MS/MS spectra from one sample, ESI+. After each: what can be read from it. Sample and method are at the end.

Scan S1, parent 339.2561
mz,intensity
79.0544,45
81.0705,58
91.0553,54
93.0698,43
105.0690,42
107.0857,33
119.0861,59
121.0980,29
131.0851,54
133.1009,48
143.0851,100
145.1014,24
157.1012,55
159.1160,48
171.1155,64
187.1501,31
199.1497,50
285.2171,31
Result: Tentative composition C20H35O4+. Estimated probability 0.83. RT 183 s.
Peak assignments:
  79.0544 = C6H7+
  81.0705 = C6H9+
  91.0553 = C7H7+
  93.0698 = C7H9+
  105.0690 = C8H9+
  107.0857 = C8H11+
  119.0861 = C9H11+
  131.0851 = C10H11+
  133.1009 = C10H13+
  143.0851 = C11H11+ (loss of C9H24O4)
  145.1014 = C11H13+ (loss of C9H22O4)
  157.1012 = C12H13+ (loss of C8H22O4)
  159.1160 = C12H15+ (loss of C8H20O4)
  171.1155 = C13H15+ (loss of C7H20O4)

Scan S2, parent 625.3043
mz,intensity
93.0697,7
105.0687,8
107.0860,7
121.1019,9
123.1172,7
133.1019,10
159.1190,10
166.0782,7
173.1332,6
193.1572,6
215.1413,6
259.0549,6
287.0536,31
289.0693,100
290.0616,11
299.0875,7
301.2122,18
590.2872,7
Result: Tentative composition C35H45O10+. Estimated probability 0.58. RT 192 s.
Peak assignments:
  93.0697 = C7H9+
  105.0687 = C8H9+
  107.0860 = C8H11+
  121.1019 = C9H13+
  123.1172 = C9H15+
  133.1019 = C10H13+
  173.1332 = C13H17+
  193.1572 = C13H21O+
  215.1413 = C15H19O+
  287.0536 = C15H11O6+
  289.0693 = C15H13O6+
Chance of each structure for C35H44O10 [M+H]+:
  21% Asperphenalenone C, CC(=CCCC(C)=CCC1(O)C(=O)c2c(O)cc(C)c3c(O)c(C)c(O)c(c23)C1=O)CCC=C(CCC(O)C(C)(C)O)C(=O)O
  79% none of these

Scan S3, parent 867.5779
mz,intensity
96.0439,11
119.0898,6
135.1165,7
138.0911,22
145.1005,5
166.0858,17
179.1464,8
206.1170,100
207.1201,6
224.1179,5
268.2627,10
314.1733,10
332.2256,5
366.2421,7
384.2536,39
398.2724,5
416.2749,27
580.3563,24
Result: Tentative composition C50H79N2O10+. Another ion of the same compound would help confirm this. Estimated probability 0.60. RT 204 s.
Peak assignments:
  96.0439 = C5H6NO+
  135.1165 = C10H15+
  138.0911 = C8H12NO+
  145.1005 = C11H13+
  166.0858 = C9H12NO2+
  206.1170 = C12H16NO2+
  268.2627 = C17H34NO+
  314.1733 = C19H24NO3+
  366.2421 = C24H32NO2+
  384.2536 = C24H34NO3+

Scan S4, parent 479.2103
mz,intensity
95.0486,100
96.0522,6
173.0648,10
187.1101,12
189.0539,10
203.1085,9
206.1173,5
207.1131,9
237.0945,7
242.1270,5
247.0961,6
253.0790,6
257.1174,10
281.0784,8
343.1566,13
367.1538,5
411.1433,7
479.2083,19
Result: Tentative composition C28H31O7+. Estimated probability 0.57. RT 206 s.
Peak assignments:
  95.0486 = C6H7O+
  187.1101 = C13H15O+
  189.0539 = C11H9O3+
  203.1085 = C13H15O2+
  237.0945 = C9H17O7+
  247.0961 = C14H15O4+
  257.1174 = C16H17O3+
  281.0784 = C17H13O4+ (loss of C11H18O3)
  343.1566 = C20H23O5+ (loss of C8H8O2)
  367.1538 = C22H23O5+ (loss of C6H8O2)
  411.1433 = C23H23O7+ (loss of C5H8)
  479.2083 = C28H31O7+ (precursor)

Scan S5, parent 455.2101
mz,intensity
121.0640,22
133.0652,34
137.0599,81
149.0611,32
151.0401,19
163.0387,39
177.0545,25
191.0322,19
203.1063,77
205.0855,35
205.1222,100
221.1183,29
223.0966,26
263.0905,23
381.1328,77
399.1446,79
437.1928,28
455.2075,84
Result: Tentative composition C26H31O7+. Estimated probability 0.58. RT 225 s.
Peak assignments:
  121.0640 = C8H9O+
  133.0652 = C9H9O+
  137.0599 = C8H9O2+
  149.0611 = C9H9O2+
  151.0401 = C8H7O3+
  163.0387 = C9H7O3+
  177.0545 = C10H9O3+
  191.0322 = C10H7O4+
  203.1063 = C13H15O2+
  205.0855 = C12H13O3+
  205.1222 = C13H17O2+
  221.1183 = C13H17O3+
  223.0966 = C12H15O4+
  263.0905 = C14H15O5+ (loss of C12H16O2)
  381.1328 = C22H21O6+ (loss of C4H10O)
  399.1446 = C22H23O7+ (loss of C4H8)
  437.1928 = C26H29O6+ (loss of H2O)
  455.2075 = C26H31O7+ (precursor)

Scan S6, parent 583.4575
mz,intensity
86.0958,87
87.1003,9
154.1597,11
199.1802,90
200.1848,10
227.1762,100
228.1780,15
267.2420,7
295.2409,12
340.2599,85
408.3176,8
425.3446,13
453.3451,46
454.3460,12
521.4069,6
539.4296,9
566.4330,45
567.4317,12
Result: Tentative composition C30H59N6O5+. Estimated probability 0.82. RT 234 s.
Peak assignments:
  86.0958 = C5H12N+
  154.1597 = C10H20N+
  199.1802 = C11H23N2O+
  227.1762 = C12H23N2O2+
  267.2420 = C16H31N2O+
  340.2599 = C18H34N3O3+
  521.4069 = C29H53N4O4+ (loss of CH6N2O)
  539.4296 = C28H55N6O4+ (loss of C2H4O)
  566.4330 = C30H56N5O5+ (loss of NH3)
Chance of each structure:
  12% Viscumamide, CCC(C)C1NC(=O)C(CC(C)C)NC(=O)C(C(C)CC)NC(=O)C(CC(C)C)NC(=O)C(CC(C)C)NC1=O as [M+NH4]+
  6% CC(C)CC(N)C(=O)NC(CC(C)C)C(=O)NC(CC(C)C)C(=O)NC(CC(C)C)C(=O)NC(CC(C)C)C(N)=O as [M+H]+ (in silico)
  6% Clavatustide C, CCC(C)C1NC(=O)C(CC(C)C)NC(=O)C(CC(C)C)NC(=O)C(CC(C)C)NC(=O)C(C(C)CC)NC1=O as [M+NH4]+
  76% none of these

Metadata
MS platform: Maxis II HD Bruker q-TOF
Preparation in this study: Pooled pure compounds per plate column, analysed by LC-ESI-MS/MS on a Maxis II HD Bruker q-TOF in positive mode with one LC method.
Run type: standard
Material: decanedioic acid
Data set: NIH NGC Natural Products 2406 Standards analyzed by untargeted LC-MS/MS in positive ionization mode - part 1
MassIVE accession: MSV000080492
